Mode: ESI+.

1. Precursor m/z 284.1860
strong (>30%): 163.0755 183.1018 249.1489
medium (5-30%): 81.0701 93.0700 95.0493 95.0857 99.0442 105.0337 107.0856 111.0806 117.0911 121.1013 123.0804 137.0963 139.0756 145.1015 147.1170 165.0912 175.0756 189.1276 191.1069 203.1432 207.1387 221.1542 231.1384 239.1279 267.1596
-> C15H26NO4+; most likely C15H22O4 as [M+NH4]+. No structure assigned. tR 7.6 min.
Assigned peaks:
267.1596 = C15H23O4+ (NH3 lost)
249.1489 = C15H21O3+ (H2O + NH3 lost)
239.1279 = C13H19O4+ (C2H7N lost)
231.1384 = C15H19O2+ (2 H2O + NH3 lost)
221.1542 = C14H21O2+ (CH5NO2 lost)
207.1387 = C13H19O2+ (C2H7NO2 lost)
203.1432 = C14H19O+ (CH7NO3 lost)
191.1069 = C12H15O2+ (C3H11NO2 lost)
189.1276 = C13H17O+ (C2H9NO3 lost)
183.1018 = C10H15O3+ (C5H11NO lost)
165.0912 = C10H13O2+ (C5H13NO2 lost)
147.1170 = C11H15+ (C4H11NO4 lost)
145.1015 = C11H13+ (C4H13NO4 lost)
139.0756 = C8H11O2+ (C7H15NO2 lost)
137.0963 = C9H13O+ (C6H13NO3 lost)
117.0911 = C6H13O2+ (C9H13NO2 lost)
111.0806 = C7H11O+ (C8H15NO3 lost)
107.0856 = C8H11+ (C7H15NO4 lost)
105.0337 = C7H5O+ (C8H21NO3 lost)
99.0442 = C5H7O2+ (C10H19NO2 lost)
95.0857 = C7H11+ (C8H15NO4 lost)
95.0493 = C6H7O+ (C9H19NO3 lost)
93.0700 = C7H9+ (C8H17NO4 lost)
81.0701 = C6H9+

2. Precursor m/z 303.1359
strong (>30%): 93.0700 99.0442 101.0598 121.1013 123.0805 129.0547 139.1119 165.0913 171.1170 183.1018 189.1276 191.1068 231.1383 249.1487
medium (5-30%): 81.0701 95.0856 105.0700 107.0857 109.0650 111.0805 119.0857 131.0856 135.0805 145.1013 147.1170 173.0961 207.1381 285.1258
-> Tentative composition C16H24KO3+. This ion alone may not settle the call. tR 7.8 min.
Assigned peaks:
285.1258 = C16H22KO2+ (H2O lost)
249.1487 = C15H21O3+ (CH3K lost)
231.1383 = C15H19O2+ (CH5KO lost)
207.1381 = C13H19O2+ (C3H5KO lost)
191.1068 = C12H15O2+ (C4H9KO lost)
189.1276 = C13H17O+ (C3H7KO2 lost)
183.1018 = C10H15O3+ (C6H9K lost)
173.0961 = C12H13O+ (C4H11KO2 lost)
171.1170 = C13H15+ (C3H9KO3 lost)
165.0913 = C10H13O2+ (C6H11KO lost)
147.1170 = C11H15+ (C5H9KO3 lost)
145.1013 = C11H13+ (C5H11KO3 lost)
139.1119 = C9H15O+ (C7H9KO2 lost)
131.0856 = C10H11+ (C6H13KO3 lost)
129.0547 = C6H9O3+ (C10H15K lost)
119.0857 = C9H11+ (C7H13KO3 lost)
111.0805 = C7H11O+ (C9H13KO2 lost)
109.0650 = C7H9O+ (C9H15KO2 lost)
107.0857 = C8H11+ (C8H13KO3 lost)
105.0700 = C8H9+ (C8H15KO3 lost)
101.0598 = C5H9O2+
99.0442 = C5H7O2+
95.0856 = C7H11+
93.0700 = C7H9+
81.0701 = C6H9+

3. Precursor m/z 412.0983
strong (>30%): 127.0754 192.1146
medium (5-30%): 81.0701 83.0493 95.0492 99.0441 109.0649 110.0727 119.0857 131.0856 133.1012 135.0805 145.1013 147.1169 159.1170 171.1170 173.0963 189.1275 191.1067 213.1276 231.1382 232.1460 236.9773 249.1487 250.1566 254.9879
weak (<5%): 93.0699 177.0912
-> By mass alone: 171.1170 C13H15+, 159.1170 C12H15+, 147.1169 C11H15+, 145.1013 C11H13+, 131.0856 C10H11+, 127.0754 C7H11O2+, 119.0857 C9H11+, 109.0649 C7H9O+, 99.0441 C5H7O2+, 95.0492 C6H7O+, 83.0493 C5H7O+, 81.0701 C6H9+. Candidate ion formulas, none certain: C12H24NNaO11P+, score 0.12; C19H23ClNO5S+, score 0.10. tR 7.6 min.

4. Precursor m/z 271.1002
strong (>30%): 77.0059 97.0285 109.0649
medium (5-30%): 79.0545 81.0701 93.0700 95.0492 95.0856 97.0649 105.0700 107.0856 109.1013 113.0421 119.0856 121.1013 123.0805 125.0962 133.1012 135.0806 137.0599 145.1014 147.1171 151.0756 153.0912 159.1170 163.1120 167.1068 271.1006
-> Candidate ion formulas, none certain: C13H19O4S+, score 0.87. If right, neutral C13H18O4S, [M+H]+. Under C13H19O4S+: fragments: 167.1068 C10H15O2+, 163.1120 C11H15O+, 159.1170 C12H15+, 153.0912 C9H13O2+, 151.0756 C9H11O2+, 147.1171 C11H15+, 145.1014 C11H13+, 137.0599 C8H9O2+, 125.0962 C8H13O+, 119.0856 C9H11+, 113.0421 C6H9S+, 109.1013 C8H13+, 109.0649 C7H9O+, 107.0856 C8H11+, 105.0700 C8H9+, 97.0649 C6H9O+, 97.0285 C5H5O2+, 95.0856 C7H11+, 95.0492 C6H7O+, 93.0700 C7H9+, 81.0701 C6H9+, 79.0545 C6H7+, 77.0059 C2H5OS+. tR 7.6 min.

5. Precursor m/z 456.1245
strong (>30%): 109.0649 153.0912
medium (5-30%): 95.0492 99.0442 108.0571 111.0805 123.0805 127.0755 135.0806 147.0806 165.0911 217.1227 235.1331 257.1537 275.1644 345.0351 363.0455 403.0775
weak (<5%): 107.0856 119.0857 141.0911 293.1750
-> By mass alone: 165.0911 C10H13O2+, 153.0912 C9H13O2+, 127.0755 C7H11O2+, 111.0805 C7H11O+, 109.0649 C7H9O+, 99.0442 C5H7O2+, 95.0492 C6H7O+. Candidate ion formulas, none certain: C18H22N3O11+, score 0.12. tR 7.6 min.

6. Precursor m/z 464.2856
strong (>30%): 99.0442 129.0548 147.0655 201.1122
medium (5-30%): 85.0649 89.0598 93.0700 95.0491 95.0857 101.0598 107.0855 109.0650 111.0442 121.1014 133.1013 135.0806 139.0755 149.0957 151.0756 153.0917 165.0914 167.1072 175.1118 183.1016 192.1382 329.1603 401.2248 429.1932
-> C22H42NO9+; most likely C22H38O9 as [M+NH4]+. No structure assigned. tR 7.5 min.
Assigned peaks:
201.1122 = C10H17O4+
192.1382 = C12H18NO+
183.1016 = C10H15O3+
175.1118 = C12H15O+
167.1072 = C10H15O2+
165.0914 = C10H13O2+
153.0917 = C9H13O2+
151.0756 = C9H11O2+
147.0655 = C6H11O4+
139.0755 = C8H11O2+
129.0548 = C6H9O3+
111.0442 = C6H7O2+
109.0650 = C7H9O+
107.0855 = C8H11+
101.0598 = C5H9O2+
99.0442 = C5H7O2+
95.0857 = C7H11+
95.0491 = C6H7O+
93.0700 = C7H9+
89.0598 = C4H9O2+
85.0649 = C5H9O+

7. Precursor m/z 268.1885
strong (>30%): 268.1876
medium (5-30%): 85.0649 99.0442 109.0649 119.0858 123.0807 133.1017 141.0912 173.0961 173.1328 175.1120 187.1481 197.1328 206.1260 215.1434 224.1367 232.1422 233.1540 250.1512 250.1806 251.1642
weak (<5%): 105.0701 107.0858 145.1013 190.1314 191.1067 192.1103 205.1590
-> Tentative composition C13H27NNaO3+. This ion alone may not settle the call. tR 7.8 min.

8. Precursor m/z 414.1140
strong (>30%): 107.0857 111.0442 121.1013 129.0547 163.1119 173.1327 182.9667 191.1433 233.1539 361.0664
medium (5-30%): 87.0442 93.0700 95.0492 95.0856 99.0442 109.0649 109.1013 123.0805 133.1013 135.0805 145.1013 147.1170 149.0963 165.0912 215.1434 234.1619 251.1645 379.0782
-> Precursor loses H2O + NH3 to 379.0782. By mass alone: 173.1327 C13H17+, 165.0912 C10H13O2+, 163.1119 C11H15O+, 147.1170 C11H15+, 145.1013 C11H13+, 129.0547 C6H9O3+, 111.0442 C6H7O2+, 109.1013 C8H13+, 109.0649 C7H9O+, 107.0857 C8H11+, 99.0442 C5H7O2+, 95.0856 C7H11+, 95.0492 C6H7O+, 93.0700 C7H9+, 87.0442 C4H7O2+. Candidate ion formulas, none certain: C19H25ClNO5S+, score 0.12. tR 7.6 min.

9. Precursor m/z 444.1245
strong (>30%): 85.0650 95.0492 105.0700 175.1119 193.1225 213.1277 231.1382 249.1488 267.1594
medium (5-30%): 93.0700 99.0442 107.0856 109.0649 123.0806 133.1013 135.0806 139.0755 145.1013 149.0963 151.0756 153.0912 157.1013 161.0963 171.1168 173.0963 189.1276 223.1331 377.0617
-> By mass alone: 171.1168 C13H15+, 157.1013 C12H13+, 153.0912 C9H13O2+, 151.0756 C9H11O2+, 145.1013 C11H13+, 139.0755 C8H11O2+, 109.0649 C7H9O+, 107.0856 C8H11+, 105.0700 C8H9+, 99.0442 C5H7O2+, 95.0492 C6H7O+, 93.0700 C7H9+, 85.0650 C5H9O+. Candidate ion formulas, none certain: C17H22N3O11+, score 0.14. tR 7.8 min.

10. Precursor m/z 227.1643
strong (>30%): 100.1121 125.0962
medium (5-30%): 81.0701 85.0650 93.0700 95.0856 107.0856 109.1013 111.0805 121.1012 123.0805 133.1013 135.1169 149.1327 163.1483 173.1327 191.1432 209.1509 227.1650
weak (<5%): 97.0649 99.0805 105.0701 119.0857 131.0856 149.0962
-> C13H23O3+; most likely C13H22O3 as [M+H]+. No structure assigned. tR 7.7 min.
Assigned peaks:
227.1650 = C13H23O3+ (precursor)
191.1432 = C13H19O+ (2 H2O lost)
173.1327 = C13H17+ (3 H2O lost)
163.1483 = C12H19+ (CH2O2 + H2O lost)
149.1327 = C11H17+ (C2H6O3 lost)
135.1169 = C10H15+ (C3H8O3 lost)
131.0856 = C10H11+ (C3H12O3 lost)
125.0962 = C8H13O+ (C5H10O2 lost)
119.0857 = C9H11+ (C4H12O3 lost)
111.0805 = C7H11O+ (C6H12O2 lost)
109.1013 = C8H13+ (C5H10O3 lost)
107.0856 = C8H11+ (C5H12O3 lost)
105.0701 = C8H9+ (C5H14O3 lost)
99.0805 = C6H11O+ (C7H12O2 lost)
97.0649 = C6H9O+ (C7H14O2 lost)
95.0856 = C7H11+ (C6H12O3 lost)
93.0700 = C7H9+ (C6H14O3 lost)
85.0650 = C5H9O+ (C8H14O2 lost)
81.0701 = C6H9+ (C7H14O3 lost)

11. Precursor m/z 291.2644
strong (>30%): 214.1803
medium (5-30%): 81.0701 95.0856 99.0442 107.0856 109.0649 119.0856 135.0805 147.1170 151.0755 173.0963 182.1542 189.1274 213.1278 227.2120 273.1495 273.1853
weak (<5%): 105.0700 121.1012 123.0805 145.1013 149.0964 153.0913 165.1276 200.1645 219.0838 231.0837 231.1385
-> By mass alone: 81.0701 C6H9+. Candidate ion formulas, none certain: C15H35N2O3+, score 0.09. tR 7.8 min.

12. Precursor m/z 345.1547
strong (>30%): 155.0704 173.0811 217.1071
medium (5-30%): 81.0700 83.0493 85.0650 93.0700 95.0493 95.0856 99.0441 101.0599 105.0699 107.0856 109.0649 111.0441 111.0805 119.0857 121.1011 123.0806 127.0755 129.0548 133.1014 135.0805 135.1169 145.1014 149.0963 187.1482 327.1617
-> The ion at 173.0811 would be the monomer if this is a proton-bound dimer. Candidate ion formulas, none certain: C16H25O8+, score 0.85. If right, neutral C16H24O8, [M+H]+. Under C16H25O8+: assigned ions: 217.1071 C10H17O5+, 187.1482 C14H19+, 173.0811 C8H13O4+, 155.0704 C8H11O3+, 145.1014 C11H13+, 135.1169 C10H15+, 129.0548 C6H9O3+, 127.0755 C7H11O2+, 119.0857 C9H11+, 111.0805 C7H11O+, 111.0441 C6H7O2+, 109.0649 C7H9O+, 107.0856 C8H11+, 105.0699 C8H9+, 101.0599 C5H9O2+, 99.0441 C5H7O2+, 95.0856 C7H11+, 95.0493 C6H7O+, 93.0700 C7H9+, 85.0650 C5H9O+, 83.0493 C5H7O+, 81.0700 C6H9+. tR 7.7 min.

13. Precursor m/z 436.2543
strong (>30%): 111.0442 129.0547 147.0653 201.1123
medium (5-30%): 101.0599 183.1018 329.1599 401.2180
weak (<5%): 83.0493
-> [M+NH4]+ of C20H34O9; best candidate, uncertain: (AA-BD)2 linear, O=C(O)CCCCC(=O)OCCCCOC(=O)CCCCC(=O)OCCCCO. Likely class: Hydroxy acids and derivatives. tR 7.5 min.
Structure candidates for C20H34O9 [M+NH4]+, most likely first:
0.63 (AA-BD)2 linear, O=C(O)CCCCC(=O)OCCCCOC(=O)CCCCC(=O)OCCCCO
0.37 not listed
Assigned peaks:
401.2180 = C20H33O8+ (H2O + NH3 lost)
201.1123 = C10H17O4+
183.1018 = C10H15O3+
147.0653 = C6H11O4+
129.0547 = C6H9O3+
111.0442 = C6H7O2+
101.0599 = C5H9O2+
83.0493 = C5H7O+

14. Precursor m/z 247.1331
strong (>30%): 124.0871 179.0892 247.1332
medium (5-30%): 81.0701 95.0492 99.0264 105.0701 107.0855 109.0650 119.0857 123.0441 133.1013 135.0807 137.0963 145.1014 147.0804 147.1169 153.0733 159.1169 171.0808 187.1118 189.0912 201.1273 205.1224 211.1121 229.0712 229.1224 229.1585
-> The ion is C15H19O3+. tR 7.8 min.
Structure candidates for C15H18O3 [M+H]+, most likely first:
0.23 Aromaticin, C=C1C(=O)OC2CC(C)C3C=CC(=O)C3(C)CC12
0.04 Arglabin, C=C1C(=O)OC2C1CCC1(C)OC13CC=C(C)C23
0.04 Ambrosin, C=C1C(=O)OC2C1CCC(C)C1C=CC(=O)C12C
0.69 not listed
Assigned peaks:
247.1332 = C15H19O3+ (precursor)
229.1224 = C15H17O2+ (H2O lost)
211.1121 = C15H15O+ (2 H2O lost)
205.1224 = C13H17O2+ (C2H2O lost)
201.1273 = C14H17O+ (CH2O2 lost)
189.0912 = C12H13O2+ (C3H6O lost)
187.1118 = C13H15O+ (C2H4O2 lost)
171.0808 = C12H11O+ (C3H8O2 lost)
159.1169 = C12H15+ (C3H4O3 lost)
147.1169 = C11H15+ (C4H4O3 lost)
147.0804 = C10H11O+ (C5H8O2 lost)
145.1014 = C11H13+ (C4H6O3 lost)
137.0963 = C9H13O+ (C6H6O2 lost)
123.0441 = C7H7O2+ (C8H12O lost)
119.0857 = C9H11+ (C6H8O3 lost)
109.0650 = C7H9O+ (C8H10O2 lost)
107.0855 = C8H11+ (C7H8O3 lost)
105.0701 = C8H9+ (C7H10O3 lost)
95.0492 = C6H7O+ (C9H12O2 lost)
81.0701 = C6H9+ (C9H10O3 lost)

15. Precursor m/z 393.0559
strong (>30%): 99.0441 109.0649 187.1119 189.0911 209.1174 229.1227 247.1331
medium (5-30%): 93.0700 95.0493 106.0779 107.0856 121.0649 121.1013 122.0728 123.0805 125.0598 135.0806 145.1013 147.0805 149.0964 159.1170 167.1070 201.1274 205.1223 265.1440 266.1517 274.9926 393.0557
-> By mass alone: 167.1070 C10H15O2+, 159.1170 C12H15+, 145.1013 C11H13+, 125.0598 C7H9O2+, 121.0649 C8H9O+, 109.0649 C7H9O+, 107.0856 C8H11+, 99.0441 C5H7O2+, 95.0493 C6H7O+, 93.0700 C7H9+. Candidate ion formulas, none certain: C16H18BrN4O3+, score 0.15; C19H18ClO5S+, score 0.13. tR 7.7 min.

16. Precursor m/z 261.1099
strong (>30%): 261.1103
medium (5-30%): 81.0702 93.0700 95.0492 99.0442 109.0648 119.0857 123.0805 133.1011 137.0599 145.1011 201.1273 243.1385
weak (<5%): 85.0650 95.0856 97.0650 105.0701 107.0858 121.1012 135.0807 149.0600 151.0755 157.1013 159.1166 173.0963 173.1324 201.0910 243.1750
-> C13H18NaO4+; most likely C13H18O4 as [M+Na]+. No structure assigned. A better scan would help confirm this. tR 7.8 min.
Assigned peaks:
261.1103 = C13H18NaO4+ (precursor)
201.0910 = C13H13O2+ (H5NaO2 lost)
173.0963 = C12H13O+ (CH5NaO3 lost)
159.1166 = C12H15+ (CH3NaO4 lost)
157.1013 = C12H13+ (CH5NaO4 lost)
151.0755 = C9H11O2+ (C4H7NaO2 lost)
149.0600 = C9H9O2+ (C4H9NaO2 lost)
145.1011 = C11H13+ (C2H5NaO4 lost)
137.0599 = C8H9O2+ (C5H9NaO2 lost)
119.0857 = C9H11+ (C4H7NaO4 lost)
109.0648 = C7H9O+ (C6H9NaO3 lost)
107.0858 = C8H11+ (C5H7NaO4 lost)
105.0701 = C8H9+ (C5H9NaO4 lost)
99.0442 = C5H7O2+ (C8H11NaO2 lost)
97.0650 = C6H9O+ (C7H9NaO3 lost)
95.0856 = C7H11+ (C6H7NaO4 lost)
95.0492 = C6H7O+ (C7H11NaO3 lost)
93.0700 = C7H9+ (C6H9NaO4 lost)
85.0650 = C5H9O+ (C8H9NaO3 lost)
81.0702 = C6H9+ (C7H9NaO4 lost)

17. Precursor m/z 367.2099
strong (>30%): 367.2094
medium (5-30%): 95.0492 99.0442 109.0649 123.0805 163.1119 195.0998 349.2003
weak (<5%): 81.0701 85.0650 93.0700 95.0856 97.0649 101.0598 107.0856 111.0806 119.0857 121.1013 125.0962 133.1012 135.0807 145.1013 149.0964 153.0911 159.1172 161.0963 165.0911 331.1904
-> Tentative composition C18H32NaO6+. tR 7.6 min.
Assigned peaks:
367.2094 = C18H32NaO6+ (precursor)
195.0998 = C9H16NaO3+ (C9H16O3 lost)
165.0911 = C10H13O2+
163.1119 = C11H15O+
161.0963 = C11H13O+
159.1172 = C12H15+
153.0911 = C9H13O2+
145.1013 = C11H13+
125.0962 = C8H13O+
119.0857 = C9H11+
111.0806 = C7H11O+
109.0649 = C7H9O+
107.0856 = C8H11+
101.0598 = C5H9O2+
99.0442 = C5H7O2+
97.0649 = C6H9O+
95.0856 = C7H11+
95.0492 = C6H7O+
93.0700 = C7H9+
85.0650 = C5H9O+
81.0701 = C6H9+

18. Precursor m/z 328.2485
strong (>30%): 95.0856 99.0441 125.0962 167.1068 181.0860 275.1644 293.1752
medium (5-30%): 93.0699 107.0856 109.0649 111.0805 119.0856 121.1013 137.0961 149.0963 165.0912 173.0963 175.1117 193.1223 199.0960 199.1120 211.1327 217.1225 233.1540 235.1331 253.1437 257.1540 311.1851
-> Tentative composition C18H34NO4+. tR 7.8 min.
Assigned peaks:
233.1540 = C15H21O2+ (C3H13NO2 lost)
211.1327 = C12H19O3+ (C6H15NO lost)
199.0960 = C10H15O4+ (C8H19N lost)
175.1117 = C12H15O+ (C6H19NO3 lost)
173.0963 = C12H13O+ (C6H21NO3 lost)
167.1068 = C10H15O2+ (C8H19NO2 lost)
165.0912 = C10H13O2+ (C8H21NO2 lost)
137.0961 = C9H13O+ (C9H21NO3 lost)
125.0962 = C8H13O+
119.0856 = C9H11+
111.0805 = C7H11O+
109.0649 = C7H9O+
107.0856 = C8H11+
99.0441 = C5H7O2+
95.0856 = C7H11+
93.0699 = C7H9+

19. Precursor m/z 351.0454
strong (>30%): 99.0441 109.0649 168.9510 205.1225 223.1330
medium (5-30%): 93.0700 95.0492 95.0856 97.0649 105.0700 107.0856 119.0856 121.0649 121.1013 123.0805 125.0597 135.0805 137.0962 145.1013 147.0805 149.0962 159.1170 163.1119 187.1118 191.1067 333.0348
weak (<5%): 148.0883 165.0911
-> Precursor loses H2O to 333.0348. By mass alone: 145.1013 C11H13+, 137.0962 C9H13O+, 125.0597 C7H9O2+, 121.0649 C8H9O+, 119.0856 C9H11+, 109.0649 C7H9O+, 107.0856 C8H11+, 105.0700 C8H9+, 99.0441 C5H7O2+, 97.0649 C6H9O+, 95.0856 C7H11+, 95.0492 C6H7O+, 93.0700 C7H9+. tR 7.5 min.

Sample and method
Source given for the study: environmental samples
MS platform: Q Exactive
Study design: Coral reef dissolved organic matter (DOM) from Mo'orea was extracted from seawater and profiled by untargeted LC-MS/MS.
Method: Q Exactive LC-MS/MS, PPL extract
Setting: coral reef, Mo'orea
Material: seawater DOM (PPL extract)
Study: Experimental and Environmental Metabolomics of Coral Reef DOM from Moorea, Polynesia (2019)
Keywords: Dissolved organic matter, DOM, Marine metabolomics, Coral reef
